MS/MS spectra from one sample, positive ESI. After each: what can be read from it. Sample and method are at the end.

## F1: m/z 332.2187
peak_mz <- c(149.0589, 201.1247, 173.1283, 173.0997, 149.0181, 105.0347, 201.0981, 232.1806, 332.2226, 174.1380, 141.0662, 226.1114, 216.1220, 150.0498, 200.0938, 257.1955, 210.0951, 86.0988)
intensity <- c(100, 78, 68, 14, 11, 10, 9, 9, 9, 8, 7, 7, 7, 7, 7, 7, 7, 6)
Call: Best ion formula, uncertain: C15H30N3O5+. This spectrum alone may not be enough to confirm it. Retention time: 2.2 min.
Peak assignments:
m/z 232.1806 C14H22N3+
m/z 216.1220 C10H18NO4+
m/z 201.1247 C9H17N2O3+
m/z 173.1283 C8H17N2O2+
m/z 150.0498 C3H8N3O4+
m/z 149.0589 C9H9O2+
m/z 149.0181 C3H5N2O5+
m/z 141.0662 C6H9N2O2+
m/z 105.0347 C7H5O+
Chance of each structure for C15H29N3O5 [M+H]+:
0.08 Ser-Leu-Leu, CC(C)CC(NC(=O)C(CC(C)C)NC(=O)C(N)CO)C(=O)O
0.03 Ser-Ile-Leu, CCC(C)C(NC(=O)C(N)CO)C(=O)NC(CC(C)C)C(=O)O
0.89 not listed

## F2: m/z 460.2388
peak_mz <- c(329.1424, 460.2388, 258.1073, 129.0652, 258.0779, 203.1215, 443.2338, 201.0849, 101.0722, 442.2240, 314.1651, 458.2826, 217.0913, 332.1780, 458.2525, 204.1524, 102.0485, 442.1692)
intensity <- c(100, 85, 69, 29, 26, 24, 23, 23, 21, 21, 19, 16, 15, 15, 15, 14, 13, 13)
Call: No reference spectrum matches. No formula scored well. By mass alone: 101.0722 C4H9N2O+. Retention time: 2.0 min.

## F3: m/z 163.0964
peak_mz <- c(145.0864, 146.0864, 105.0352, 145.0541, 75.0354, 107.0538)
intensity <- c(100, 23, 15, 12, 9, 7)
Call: Ion C7H15O4+, likely [M+H]+ of C7H14O4; structure open. Retention time: 1.8 min.
Peak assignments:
m/z 145.0864 C7H13O3+ loss of H2O
Chance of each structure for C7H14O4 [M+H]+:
0.46 1-butyrylglycerol, CCCC(=O)OCC(O)CO
0.54 not listed

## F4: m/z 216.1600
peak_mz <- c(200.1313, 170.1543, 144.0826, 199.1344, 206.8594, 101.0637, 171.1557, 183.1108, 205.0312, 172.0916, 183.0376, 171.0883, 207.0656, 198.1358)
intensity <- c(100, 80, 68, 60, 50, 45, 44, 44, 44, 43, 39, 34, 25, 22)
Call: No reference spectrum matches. No formula scored well. Neutral losses: NH3 to 199.1344, CH2O2 to 170.1543. Retention time: 1.8 min.

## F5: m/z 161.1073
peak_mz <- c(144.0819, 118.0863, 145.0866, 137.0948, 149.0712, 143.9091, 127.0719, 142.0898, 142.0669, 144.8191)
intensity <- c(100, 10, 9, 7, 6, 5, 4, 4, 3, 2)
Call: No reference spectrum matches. Tentative formulas, best first: C10H13N2+, score 0.83. Top candidate: [M+H]+ of C10H12N2. Neutral losses: NH3 to 144.0819. Retention time: 1.6 min.

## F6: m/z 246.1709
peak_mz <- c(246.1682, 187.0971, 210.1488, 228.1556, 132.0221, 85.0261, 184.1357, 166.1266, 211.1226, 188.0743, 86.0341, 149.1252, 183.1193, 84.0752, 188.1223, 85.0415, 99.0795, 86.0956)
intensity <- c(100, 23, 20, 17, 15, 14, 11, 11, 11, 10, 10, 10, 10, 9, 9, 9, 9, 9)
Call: Best ion formula, uncertain: C12H24NO4+. This scan alone may not settle the call. Retention time: 1.9 min.

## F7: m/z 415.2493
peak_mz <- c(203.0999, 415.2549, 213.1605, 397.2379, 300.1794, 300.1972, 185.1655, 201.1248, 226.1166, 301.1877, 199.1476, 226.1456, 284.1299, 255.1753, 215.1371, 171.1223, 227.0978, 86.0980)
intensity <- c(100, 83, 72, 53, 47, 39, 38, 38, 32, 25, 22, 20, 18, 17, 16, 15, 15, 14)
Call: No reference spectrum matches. No formula scored well. Neutral losses: H2O to 397.2379. By mass alone: 86.0980 C5H12N+. Retention time: 2.2 min.

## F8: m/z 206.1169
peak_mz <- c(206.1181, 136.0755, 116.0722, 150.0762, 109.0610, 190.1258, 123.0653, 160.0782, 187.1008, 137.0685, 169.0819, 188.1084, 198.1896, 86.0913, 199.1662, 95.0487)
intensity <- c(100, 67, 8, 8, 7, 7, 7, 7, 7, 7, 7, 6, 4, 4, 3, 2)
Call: Best ion formula, uncertain: C12H16NO2+. Retention time: 2.2 min.
Peak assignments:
m/z 206.1181 C12H16NO2+ precursor
m/z 188.1084 C12H14NO+ loss of H2O
m/z 136.0755 C8H10NO+ loss of C4H6O
m/z 116.0722 C5H10NO2+ loss of C7H6
Chance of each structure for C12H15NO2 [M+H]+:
0.17 1-(3-methoxyphenyl)piperidin-4-one, COc1cccc(N2CCC(=O)CC2)c1
0.83 not listed

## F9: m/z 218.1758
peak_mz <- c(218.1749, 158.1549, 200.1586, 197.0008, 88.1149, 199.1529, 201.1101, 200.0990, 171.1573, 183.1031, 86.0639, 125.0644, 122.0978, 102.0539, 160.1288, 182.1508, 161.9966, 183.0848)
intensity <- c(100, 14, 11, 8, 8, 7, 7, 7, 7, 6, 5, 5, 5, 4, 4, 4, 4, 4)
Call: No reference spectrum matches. No formula scored well. Neutral losses: C2H4O2 to 158.1549. By mass alone: 102.0539 C4H8NO2+. Retention time: 2.0 min.

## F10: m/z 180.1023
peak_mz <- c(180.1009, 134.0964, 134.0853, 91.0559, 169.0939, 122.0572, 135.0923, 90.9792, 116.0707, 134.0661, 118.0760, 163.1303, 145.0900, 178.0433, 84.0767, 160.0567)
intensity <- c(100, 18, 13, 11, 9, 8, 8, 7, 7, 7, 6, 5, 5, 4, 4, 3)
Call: Ion C10H14NO2+, likely [M+H]+ of C10H13NO2; structure open. Retention time: 1.3 min.

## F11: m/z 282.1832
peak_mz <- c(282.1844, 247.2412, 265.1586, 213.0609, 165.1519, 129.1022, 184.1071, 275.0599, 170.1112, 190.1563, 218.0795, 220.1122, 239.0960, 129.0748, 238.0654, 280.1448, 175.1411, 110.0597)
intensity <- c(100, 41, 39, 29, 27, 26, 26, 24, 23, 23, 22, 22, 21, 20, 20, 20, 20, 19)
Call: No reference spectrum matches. No formula scored well. Neutral losses: NH3 to 265.1586. Retention time: 1.9 min.

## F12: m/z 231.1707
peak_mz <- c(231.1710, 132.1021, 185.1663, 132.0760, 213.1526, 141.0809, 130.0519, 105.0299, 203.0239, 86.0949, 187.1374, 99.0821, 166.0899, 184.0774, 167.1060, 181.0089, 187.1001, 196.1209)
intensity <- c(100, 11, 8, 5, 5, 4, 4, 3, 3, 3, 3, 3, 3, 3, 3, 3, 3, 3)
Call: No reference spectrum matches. No formula scored well. Neutral losses: CH2O2 to 185.1663. By mass alone: 99.0821 C6H11O+, 86.0949 C5H12N+. Retention time: 1.5 min.

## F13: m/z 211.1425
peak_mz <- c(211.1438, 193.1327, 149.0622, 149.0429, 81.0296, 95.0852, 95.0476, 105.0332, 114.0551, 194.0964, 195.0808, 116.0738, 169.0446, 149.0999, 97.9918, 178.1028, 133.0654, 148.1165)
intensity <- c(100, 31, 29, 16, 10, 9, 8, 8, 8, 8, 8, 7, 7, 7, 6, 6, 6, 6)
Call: The ion is C11H19N2O2+. This scan alone may not settle the call. Retention time: 2.2 min.

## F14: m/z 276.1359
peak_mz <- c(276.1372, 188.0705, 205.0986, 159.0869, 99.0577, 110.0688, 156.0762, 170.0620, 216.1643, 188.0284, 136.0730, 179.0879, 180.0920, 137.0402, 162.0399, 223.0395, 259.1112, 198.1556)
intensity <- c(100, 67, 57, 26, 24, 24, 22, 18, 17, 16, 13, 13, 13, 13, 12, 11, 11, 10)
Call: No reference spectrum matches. No formula scored well. Neutral losses: NH3 to 259.1112. Retention time: 2.0 min.

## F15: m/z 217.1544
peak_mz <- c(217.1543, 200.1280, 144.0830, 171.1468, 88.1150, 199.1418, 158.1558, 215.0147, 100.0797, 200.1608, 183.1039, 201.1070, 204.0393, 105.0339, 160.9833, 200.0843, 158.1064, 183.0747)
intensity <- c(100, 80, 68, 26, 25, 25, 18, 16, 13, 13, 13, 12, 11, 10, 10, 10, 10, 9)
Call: Best ion formula, uncertain: C10H21N2O3+. Retention time: 1.9 min.

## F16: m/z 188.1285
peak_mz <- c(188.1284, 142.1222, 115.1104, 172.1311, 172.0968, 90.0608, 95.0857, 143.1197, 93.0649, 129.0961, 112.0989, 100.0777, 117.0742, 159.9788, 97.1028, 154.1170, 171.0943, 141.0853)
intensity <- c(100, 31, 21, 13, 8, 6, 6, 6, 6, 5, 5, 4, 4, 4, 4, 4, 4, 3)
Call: Ion C9H18NO3+, likely [M+H]+ of C9H17NO3; structure open. Retention time: 2.0 min.
Peak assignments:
m/z 188.1284 C9H18NO3+ precursor
m/z 172.0968 C8H14NO3+ loss of CH4
m/z 142.1222 C8H16NO+ loss of CH2O2
m/z 115.1104 C7H15O+ loss of C2H3NO2
m/z 97.1028 C7H13+ loss of C2H5NO3
m/z 95.0857 C7H11+ loss of C2H7NO3

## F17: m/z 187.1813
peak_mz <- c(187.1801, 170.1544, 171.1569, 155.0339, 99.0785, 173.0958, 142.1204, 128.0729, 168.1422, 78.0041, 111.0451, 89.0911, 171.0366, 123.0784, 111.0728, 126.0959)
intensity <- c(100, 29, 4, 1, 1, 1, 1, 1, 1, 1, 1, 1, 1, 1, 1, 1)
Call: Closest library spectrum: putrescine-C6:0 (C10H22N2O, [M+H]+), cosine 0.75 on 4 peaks; too weak to name it. Tentative formulas, best first: C10H23N2O+, score 0.49. Neutral losses: NH3 to 170.1544. Retention time: 2.0 min.

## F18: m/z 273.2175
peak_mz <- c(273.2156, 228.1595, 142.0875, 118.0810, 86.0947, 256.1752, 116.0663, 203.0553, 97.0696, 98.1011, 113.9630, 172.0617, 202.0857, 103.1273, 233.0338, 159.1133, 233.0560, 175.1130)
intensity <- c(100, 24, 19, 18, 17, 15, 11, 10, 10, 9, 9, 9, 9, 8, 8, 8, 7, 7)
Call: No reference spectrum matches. No formula scored well. Neutral losses: C2H7N to 228.1595. By mass alone: 86.0947 C5H12N+. Retention time: 1.7 min.

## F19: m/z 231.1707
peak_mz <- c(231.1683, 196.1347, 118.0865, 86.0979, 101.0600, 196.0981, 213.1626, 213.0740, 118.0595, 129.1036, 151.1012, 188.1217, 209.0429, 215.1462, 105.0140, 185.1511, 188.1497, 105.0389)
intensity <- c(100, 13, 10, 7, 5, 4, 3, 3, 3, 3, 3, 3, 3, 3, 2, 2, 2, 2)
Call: Best ion formula, uncertain: C11H23N2O3+. Retention time: 1.9 min.
Peak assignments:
m/z 231.1683 C11H23N2O3+ precursor
m/z 196.1347 C11H18NO2+ loss of H2O + NH3
m/z 129.1036 C6H13N2O+
m/z 118.0865 C5H12NO2+
m/z 101.0600 C5H9O2+
m/z 86.0979 C5H12N+

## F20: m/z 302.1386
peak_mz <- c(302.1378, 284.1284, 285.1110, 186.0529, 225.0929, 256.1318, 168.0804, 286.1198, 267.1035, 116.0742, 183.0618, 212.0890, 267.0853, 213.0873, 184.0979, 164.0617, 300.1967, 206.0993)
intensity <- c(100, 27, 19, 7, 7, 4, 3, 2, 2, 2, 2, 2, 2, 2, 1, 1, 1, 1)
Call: Ion C17H20NO4+, likely [M+H]+ of C17H19NO4; structure open. Retention time: 2.2 min.
Peak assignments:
m/z 302.1378 C17H20NO4+ precursor
m/z 285.1110 C17H17O4+ loss of NH3
m/z 284.1284 C17H18NO3+ loss of H2O
m/z 267.1035 C17H15O3+ loss of H2O + NH3
m/z 256.1318 C16H18NO2+ loss of CH2O2
m/z 225.0929 C15H13O2+ loss of C2H7NO2
m/z 186.0529 C11H8NO2+
m/z 184.0979 C9H14NO3+
m/z 168.0804 C12H10N+
Chance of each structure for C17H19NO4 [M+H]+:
0.24 Oxymorphone, CN1CCC23c4c5ccc(O)c4OC2C(=O)CCC3(O)C1C5
0.05 Noroxycodone, COc1ccc2c3c1OC1C(=O)CCC4(O)C(C2)NCCC314
0.71 not listed

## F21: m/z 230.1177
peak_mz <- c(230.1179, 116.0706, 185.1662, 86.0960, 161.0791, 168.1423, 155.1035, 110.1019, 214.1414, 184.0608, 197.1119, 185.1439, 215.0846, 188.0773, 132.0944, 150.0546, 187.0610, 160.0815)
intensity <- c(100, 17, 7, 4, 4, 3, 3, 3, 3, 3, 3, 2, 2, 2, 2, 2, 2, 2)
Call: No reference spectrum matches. No formula scored well. By mass alone: 116.0706 C5H10NO2+. Retention time: 1.8 min.

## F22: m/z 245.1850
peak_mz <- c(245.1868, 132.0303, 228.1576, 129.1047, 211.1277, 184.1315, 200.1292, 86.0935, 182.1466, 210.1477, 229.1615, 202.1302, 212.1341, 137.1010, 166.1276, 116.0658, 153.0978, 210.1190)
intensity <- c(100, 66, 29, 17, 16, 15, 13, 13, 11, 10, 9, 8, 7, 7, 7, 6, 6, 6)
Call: Best ion formula, uncertain: C12H25N2O3+. Retention time: 2.0 min.

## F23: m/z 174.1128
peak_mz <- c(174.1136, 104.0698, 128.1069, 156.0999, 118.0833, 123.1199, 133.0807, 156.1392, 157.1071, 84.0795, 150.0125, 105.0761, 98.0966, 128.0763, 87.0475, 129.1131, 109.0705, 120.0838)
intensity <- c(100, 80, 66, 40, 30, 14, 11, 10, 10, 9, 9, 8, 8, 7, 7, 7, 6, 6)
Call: Ion C8H16NO3+, likely [M+H]+ of C8H15NO3; structure open. This scan alone may not settle the call. Retention time: 2.1 min.
Peak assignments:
m/z 174.1136 C8H16NO3+ precursor
m/z 128.1069 C7H14NO+ loss of CH2O2
m/z 104.0698 C4H10NO2+ loss of C4H6O
m/z 98.0966 C6H12N+ loss of C2H4O3
m/z 84.0795 C5H10N+ loss of C3H6O3

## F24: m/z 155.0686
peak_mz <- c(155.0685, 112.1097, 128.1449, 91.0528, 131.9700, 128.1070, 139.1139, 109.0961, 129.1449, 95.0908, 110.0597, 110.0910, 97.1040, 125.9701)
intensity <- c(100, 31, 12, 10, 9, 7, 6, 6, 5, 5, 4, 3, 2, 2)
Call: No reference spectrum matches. No formula scored well. Neutral losses: CH2O2 + H2O to 91.0528. Retention time: 2.1 min.

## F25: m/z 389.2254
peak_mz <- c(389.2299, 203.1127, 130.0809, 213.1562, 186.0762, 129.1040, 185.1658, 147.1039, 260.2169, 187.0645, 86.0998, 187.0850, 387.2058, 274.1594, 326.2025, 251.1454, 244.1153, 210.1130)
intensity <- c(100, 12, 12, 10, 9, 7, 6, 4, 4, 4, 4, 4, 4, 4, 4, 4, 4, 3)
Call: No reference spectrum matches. No formula scored well. By mass alone: 129.1040 C6H13N2O+. Retention time: 2.0 min.

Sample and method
Source given for the study: environmental samples
Acquired on: maXis
Study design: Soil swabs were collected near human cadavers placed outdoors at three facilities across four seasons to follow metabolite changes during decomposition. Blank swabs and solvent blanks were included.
Run details: treatment: cadaver decomposition; setting: semi-arid steppe facility; method: reverse phase C18, positive ESI, maXis II; material: soil swab near human cadaver
Title: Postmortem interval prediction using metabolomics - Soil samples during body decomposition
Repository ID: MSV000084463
